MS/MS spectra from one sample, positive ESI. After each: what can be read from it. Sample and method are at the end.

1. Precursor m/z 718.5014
over 20%: 86.0964 [C5H12N+] 124.9998 [C2H6O4P+] 184.0733 [C5H15NO4P+] 718.5005 [precursor]. 5 to 20%: 577.5182 [C37H69O4+].
Assignment: Best ion formula, uncertain: C38H73NO9P+. This scan alone may not settle the call.

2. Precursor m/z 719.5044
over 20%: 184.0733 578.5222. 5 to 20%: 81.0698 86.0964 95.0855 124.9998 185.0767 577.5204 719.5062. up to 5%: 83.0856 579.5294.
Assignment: Best ion formula, uncertain: C38H73NO9P+. What was isolated is the M+1 isotope of that ion.

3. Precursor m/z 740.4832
over 20%: 557.4173 681.4099 [C35H63NaO9P+ loss of C3H9N] 740.4826 [precursor]. 5 to 20%: 86.0964 [C5H12N+].
Assignment: Tentatively the lipid PC 30:2;O (C38H72NO9P, [M+Na]+).

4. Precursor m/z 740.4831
over 20%: 557.4173 681.4099 [C35H63NaO9P+ loss of C3H9N] 740.4855 [precursor]. 5 to 20%: 86.0964 [C5H12N+]. up to 5%: 146.9819 [C2H5NaO4P+] 558.4206 682.4128.
Assignment: Tentatively the lipid PC 30:2;O (C38H72NO9P, [M+Na]+).

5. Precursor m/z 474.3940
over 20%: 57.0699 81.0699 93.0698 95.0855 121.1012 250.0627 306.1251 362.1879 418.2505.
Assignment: Ion formula C30H52NO3+; adduct and structure open.

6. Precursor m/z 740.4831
over 20%: 86.0964 [C5H12N+] 557.4174 681.4100 [C35H63NaO9P+ loss of C3H9N] 740.4842 [precursor]. 5 to 20%: 81.0699 [C6H9+] 95.0855 [C7H11+] 146.9819 [C2H5NaO4P+] 467.4087 [C29H55O4+] 495.4411 [C31H59O4+] 523.4722 [C33H63O4+] 558.4202 682.4147.
Assignment: Tentatively the lipid PC 30:2;O (C38H72NO9P, [M+Na]+).

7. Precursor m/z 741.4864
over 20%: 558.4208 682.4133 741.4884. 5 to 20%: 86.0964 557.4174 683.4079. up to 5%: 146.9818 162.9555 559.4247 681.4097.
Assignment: Tentatively the lipid PC 30:2;O (C38H72NO9P, [M+Na]+). What was isolated is the M+1 isotope of that ion.

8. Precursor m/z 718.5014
over 20%: 184.0733 [C5H15NO4P+] 577.5182 [C37H69O4+] 718.5049 [precursor]. 5 to 20%: 86.0964 [C5H12N+] 549.4872 [C35H65O4+].
Assignment: Best ion formula, uncertain: C38H73NO9P+. This scan alone may not settle the call.

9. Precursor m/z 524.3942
over 20%: 59.0492 [C3H7O+] 95.0855 [C7H11+] 507.3654 524.3924 [precursor]. 5 to 20%: 69.0699 [C5H9+].
Assignment: Best ion formula, uncertain: C30H54NO6+. This scan alone may not settle the call.

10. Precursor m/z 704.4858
over 20%: 81.0699 [C6H9+] 86.0964 [C5H12N+] 95.0855 [C7H11+] 184.0733 [C5H15NO4P+] 453.3571 [C27H49O5+] 535.4352 [C33H59O5+] 704.4890 [precursor]. 5 to 20%: 123.1169 [C9H15+] 124.9998 [C2H6O4P+] 154.1591 [C10H20N+].
Assignment: Best ion formula, uncertain: C37H71NO9P+. This scan alone may not settle the call.

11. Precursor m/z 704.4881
over 20%: 184.0733 [C5H15NO4P+]. 5 to 20%: 86.0963 [C5H12N+].
Assignment: Best ion formula, uncertain: C37H71NO9P+. This scan alone may not settle the call.

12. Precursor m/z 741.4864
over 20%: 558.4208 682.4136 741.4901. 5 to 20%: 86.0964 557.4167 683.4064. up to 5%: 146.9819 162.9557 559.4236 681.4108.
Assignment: Tentatively the lipid PC 30:2;O (C38H72NO9P, [M+Na]+). What was isolated is the M+1 isotope of that ion.

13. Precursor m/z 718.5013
over 20%: 184.0733 [C5H15NO4P+] 577.5189 [C37H69O4+]. 5 to 20%: 81.0698 [C6H9+] 83.0855 [C6H11+] 86.0964 [C5H12N+] 95.0855 [C7H11+] 578.5231 718.5024 [precursor]. up to 5%: 109.1012 [C8H13+] 124.9999 [C2H6O4P+].
Assignment: C38H73NO9P+; most likely C38H74NO10P as [M+H-H2O]+. No structure assigned. Likely class: Glycerophospholipids.

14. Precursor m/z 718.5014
over 20%: 86.0965 [C5H12N+] 124.9999 [C2H6O4P+] 184.0735 [C5H15NO4P+] 577.5190 [C37H69O4+] 718.5015 [precursor].
Assignment: Best ion formula, uncertain: C38H73NO9P+. This scan alone may not settle the call.

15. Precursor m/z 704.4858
over 20%: 81.0699 [C6H9+] 86.0964 [C5H12N+] 95.0854 [C7H11+] 166.1229 [C10H16NO+] 184.0734 [C5H15NO4P+] 453.3573 [C27H49O5+] 548.3347 [C27H51NO8P+] 704.4858 [precursor].
Assignment: Best ion formula, uncertain: C37H71NO9P+. This scan alone may not settle the call.

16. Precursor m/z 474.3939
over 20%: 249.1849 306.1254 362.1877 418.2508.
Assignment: Ion formula C30H52NO3+; adduct and structure open. This scan alone may not settle the call. Some main peaks are unassigned, so the spectrum may be mixed.

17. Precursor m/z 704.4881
over 20%: 184.0735 [C5H15NO4P+]. 5 to 20%: 86.0964 [C5H12N+].
Assignment: Best ion formula, uncertain: C37H71NO9P+. This scan alone may not settle the call.

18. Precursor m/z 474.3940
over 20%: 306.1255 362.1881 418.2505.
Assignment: Ion formula C30H52NO3+; adduct and structure open. This scan alone may not settle the call. Some main peaks are unassigned, so the spectrum may be mixed.

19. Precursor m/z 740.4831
over 20%: 86.0964 [C5H12N+] 557.4169 681.4097 [C35H63NaO9P+ loss of C3H9N] 740.4841 [precursor]. 5 to 20%: 81.0698 [C6H9+] 95.0855 [C7H11+] 146.9818 [C2H5NaO4P+] 467.4089 [C29H55O4+] 495.4404 [C31H59O4+] 523.4711.
Assignment: Tentatively the lipid PC 30:2;O (C38H72NO9P, [M+Na]+).

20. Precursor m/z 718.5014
over 20%: 184.0734 [C5H15NO4P+] 718.5018 [precursor]. 5 to 20%: 86.0964 [C5H12N+]. up to 5%: 612.4948.
Assignment: Best ion formula, uncertain: C38H73NO9P+. Likely class: Glycerophospholipids.

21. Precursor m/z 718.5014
over 20%: 184.0735 [C5H15NO4P+] 718.5013 [precursor]. 5 to 20%: 86.0965 [C5H12N+].
Assignment: Best ion formula, uncertain: C38H73NO9P+. This scan alone may not settle the call.

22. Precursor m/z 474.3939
over 20%: 81.0701 [C6H9+] 95.0856 [C7H11+] 107.0858 [C8H11+] 109.1013 [C8H13+] 121.1013 [C9H13+] 133.1014 [C10H13+] 137.0966 [C9H13O+] 147.1173 [C11H15+] 317.2481 [C21H33O2+] 385.3073 421.3471 [C30H45O+ loss of 2 H2O + NH3] 439.3543.
Assignment: C30H52NO3+; most likely C30H48O3 as [M+NH4]+. No structure assigned.
